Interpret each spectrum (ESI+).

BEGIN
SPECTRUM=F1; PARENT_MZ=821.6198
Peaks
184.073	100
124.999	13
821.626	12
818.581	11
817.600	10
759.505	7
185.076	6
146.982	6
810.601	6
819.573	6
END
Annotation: Tentatively the lipid SM 42:6;O3 (C47H85N2O7P, [M+H]+). A better scan would help confirm this. Elutes at 10.8 min.

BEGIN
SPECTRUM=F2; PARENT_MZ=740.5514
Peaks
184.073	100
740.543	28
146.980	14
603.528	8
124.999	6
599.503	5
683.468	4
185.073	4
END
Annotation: Ranked ion formulas (unconfirmed): C40H80NNaO7P+ 0.22. Elutes at 10.8 min.

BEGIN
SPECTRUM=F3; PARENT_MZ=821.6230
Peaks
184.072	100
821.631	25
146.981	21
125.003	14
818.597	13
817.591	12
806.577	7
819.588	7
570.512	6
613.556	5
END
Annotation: Tentatively the lipid SM 42:6;O3 (C47H85N2O7P, [M+H]+). A better scan would help confirm this. Elutes at 10.8 min.

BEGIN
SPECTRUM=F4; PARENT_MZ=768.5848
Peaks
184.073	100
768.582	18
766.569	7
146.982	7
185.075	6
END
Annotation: The ion is C44H83NO7P+. Likely class: Glycerophospholipids. Elutes at 10.8 min.

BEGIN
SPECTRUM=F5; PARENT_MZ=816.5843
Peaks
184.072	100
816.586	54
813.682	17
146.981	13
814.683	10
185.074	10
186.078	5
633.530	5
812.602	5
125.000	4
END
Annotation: Tentative composition C46H84NNaO7P+. Likely class: Glycerophospholipids. A better scan would help confirm this. Elutes at 10.8 min.

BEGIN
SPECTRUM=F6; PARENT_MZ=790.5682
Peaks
184.072	100
790.571	43 precursor
603.531	20
146.981	18
604.540	14
788.531	8
185.074	7
786.579	6
125.002	5
166.062	5 C5H13NO3P+
END
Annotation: Likely the lipid PC O-38:7 (C46H80NO7P, [M+H]+). A better scan would help confirm this. Elutes at 10.8 min.

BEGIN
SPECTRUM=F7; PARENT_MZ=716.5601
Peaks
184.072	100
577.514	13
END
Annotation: Ion C40H79NO7P+, likely [M+H]+ of C40H78NO7P; structure open. Likely class: Glycerophospholipids. Elutes at 10.8 min.

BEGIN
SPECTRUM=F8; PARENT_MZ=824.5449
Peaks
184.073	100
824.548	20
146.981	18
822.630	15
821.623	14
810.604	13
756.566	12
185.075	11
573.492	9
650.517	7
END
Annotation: Tentative composition C45H79NO10P+. Elutes at 10.9 min.

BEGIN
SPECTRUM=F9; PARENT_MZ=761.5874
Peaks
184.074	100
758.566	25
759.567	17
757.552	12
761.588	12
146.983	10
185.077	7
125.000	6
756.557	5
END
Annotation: Tentatively the lipid PC 34:1 (C42H82NO8P, [M+H]+). The selected precursor is its M+1 isotope peak. Elutes at 11.0 min.

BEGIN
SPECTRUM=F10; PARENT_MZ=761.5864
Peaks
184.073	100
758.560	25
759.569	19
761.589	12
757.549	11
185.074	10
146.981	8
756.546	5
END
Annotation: Likely the lipid PC 34:1 (C42H82NO8P, [M+H]+). The selected precursor is its M+1 isotope peak. Elutes at 11.0 min.

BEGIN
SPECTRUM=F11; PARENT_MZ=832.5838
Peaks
832.584	100 precursor
146.982	44
649.516	29
184.073	28
650.519	17
489.239	7 C25H39NaO6P+
773.511	7 C43H75NaO8P+ loss of C3H9N
341.305	4 C21H41O3+
628.545	4
627.534	4
END
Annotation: Tentative composition C46H84NNaO8P+. Likely class: Glycerophospholipids. Elutes at 11.0 min.

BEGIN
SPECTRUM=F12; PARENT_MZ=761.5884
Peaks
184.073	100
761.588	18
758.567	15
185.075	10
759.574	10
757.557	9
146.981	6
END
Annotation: Likely the lipid PC 34:1 (C42H82NO8P, [M+H]+). The selected precursor is its M+1 isotope peak. Elutes at 11.0 min.

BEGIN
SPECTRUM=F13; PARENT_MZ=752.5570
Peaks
146.981	100
551.499	47
752.553	46 precursor
184.074	46
361.272	42 C23H37O3+
573.479	25
392.291	24 C20H43NO4P+
362.278	23
611.535	21
697.479	20
END
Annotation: Tentative composition C43H79NO7P+. Elutes at 11.0 min.

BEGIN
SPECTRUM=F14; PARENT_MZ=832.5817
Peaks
832.583	100 precursor
146.982	45
649.518	35
184.073	34
650.522	17
773.507	8 C43H75NaO8P+ loss of C3H9N
627.536	7
341.303	7 C21H41O3+
651.521	5
489.232	5
END
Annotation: Tentative composition C46H84NNaO8P+. Likely class: Glycerophospholipids. Elutes at 11.1 min.

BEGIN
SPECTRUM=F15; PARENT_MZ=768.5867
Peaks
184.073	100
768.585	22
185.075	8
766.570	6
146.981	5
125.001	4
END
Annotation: The ion is C44H83NO7P+. Likely class: Glycerophospholipids. Elutes at 11.1 min.

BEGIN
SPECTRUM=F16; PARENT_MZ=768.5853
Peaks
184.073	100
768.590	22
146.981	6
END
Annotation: The ion is C44H83NO7P+. Likely class: Glycerophospholipids. Elutes at 11.1 min.

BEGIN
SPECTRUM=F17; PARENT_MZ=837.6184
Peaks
184.072	100
833.590	29
837.621	20
834.588	20
146.981	12
835.599	6
185.076	6
650.511	6 C35H73NO7P+
734.563	4
END
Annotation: Tentative composition C47H86N2O8P+. Elutes at 11.1 min.

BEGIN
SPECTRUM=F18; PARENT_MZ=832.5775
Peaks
832.580	100 precursor
146.981	37
184.073	36
649.514	29
650.514	12
341.303	11 C21H41O3+
773.505	8 C43H75NaO8P+ loss of C3H9N
627.529	7
489.238	6 C25H39NaO6P+
651.517	5
END
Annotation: Tentative composition C46H84NNaO8P+. Likely class: Glycerophospholipids. Elutes at 11.2 min.

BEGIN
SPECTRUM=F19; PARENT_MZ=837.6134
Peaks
184.072	100
837.615	17 precursor
834.589	12
146.982	12
833.578	11
835.599	9
124.999	7
650.511	6 C35H73NO7P+
207.997	5
734.579	5
END
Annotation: Tentative composition C47H86N2O8P+. A better scan would help confirm this. Elutes at 11.2 min.

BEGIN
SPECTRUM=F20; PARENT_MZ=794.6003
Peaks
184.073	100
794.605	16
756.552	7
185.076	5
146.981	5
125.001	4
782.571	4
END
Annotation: Ion C46H85NO7P+, likely [M+H]+ of C46H84NO7P; structure open. Likely class: Glycerophospholipids. A better scan would help confirm this. Elutes at 11.2 min.

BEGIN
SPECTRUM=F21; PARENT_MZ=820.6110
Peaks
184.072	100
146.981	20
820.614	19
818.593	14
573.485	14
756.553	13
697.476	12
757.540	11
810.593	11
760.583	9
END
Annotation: Tentative composition C46H88NNaO7P+. This ion alone may not settle the call. Elutes at 11.3 min.

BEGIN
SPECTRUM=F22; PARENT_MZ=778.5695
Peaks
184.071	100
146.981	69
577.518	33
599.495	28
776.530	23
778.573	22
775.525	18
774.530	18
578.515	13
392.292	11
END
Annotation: Tentative composition C43H82NNaO7P+. A better scan would help confirm this. Elutes at 11.3 min.

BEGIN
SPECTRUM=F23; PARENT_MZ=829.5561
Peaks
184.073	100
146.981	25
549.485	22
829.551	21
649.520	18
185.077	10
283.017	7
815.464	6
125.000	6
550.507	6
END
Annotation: Tentatively the lipid PC 40:9 (C48H78NO8P, [M+H]+). The selected precursor is its M+1 isotope peak. Elutes at 11.7 min.

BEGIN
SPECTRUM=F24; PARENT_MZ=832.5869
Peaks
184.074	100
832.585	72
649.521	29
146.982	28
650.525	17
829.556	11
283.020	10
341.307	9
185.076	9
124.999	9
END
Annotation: Tentative composition C46H84NNaO8P+. Likely class: Glycerophospholipids. Elutes at 11.7 min.

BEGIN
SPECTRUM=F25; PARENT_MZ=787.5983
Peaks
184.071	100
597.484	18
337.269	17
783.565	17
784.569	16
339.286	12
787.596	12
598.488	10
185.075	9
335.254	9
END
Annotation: Tentative composition C43H84N2O8P+. Elutes at 11.8 min.

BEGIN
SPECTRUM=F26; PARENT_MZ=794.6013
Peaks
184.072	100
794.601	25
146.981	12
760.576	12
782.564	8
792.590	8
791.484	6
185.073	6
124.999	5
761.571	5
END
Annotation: Ion C46H85NO7P+, likely [M+H]+ of C46H84NO7P; structure open. Likely class: Glycerophospholipids. Elutes at 11.8 min.

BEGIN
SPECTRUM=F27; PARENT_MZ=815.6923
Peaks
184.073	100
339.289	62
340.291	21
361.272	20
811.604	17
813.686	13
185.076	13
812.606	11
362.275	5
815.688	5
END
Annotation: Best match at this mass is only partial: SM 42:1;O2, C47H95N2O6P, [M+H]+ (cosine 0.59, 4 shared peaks). Elutes at 11.8 min.

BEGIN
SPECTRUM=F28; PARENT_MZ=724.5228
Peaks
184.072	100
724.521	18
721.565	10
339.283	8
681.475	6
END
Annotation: Tentative composition C41H75NO7P+. Elutes at 11.9 min.

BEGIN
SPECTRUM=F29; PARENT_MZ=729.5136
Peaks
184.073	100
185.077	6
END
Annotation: Ranked ion formulas (unconfirmed): C41H69N4O7+ 0.13. Elutes at 12.0 min.

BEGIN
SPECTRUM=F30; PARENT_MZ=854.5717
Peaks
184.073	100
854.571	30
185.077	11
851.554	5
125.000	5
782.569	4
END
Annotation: Likely the lipid PC 42:10 (C50H80NO8P, [M+H]+). Elutes at 12.0 min.

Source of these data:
Organism or sample type: Homo sapiens
MS platform: maXis
Clinical group: cystic fibrosis
Material: lung tissue
Extract: ethyl acetate:methanol:water 2:2:1
Title: Cystic Fibrosis Human lung tissue
Keywords: cystic fibrosis, human tissue, lung
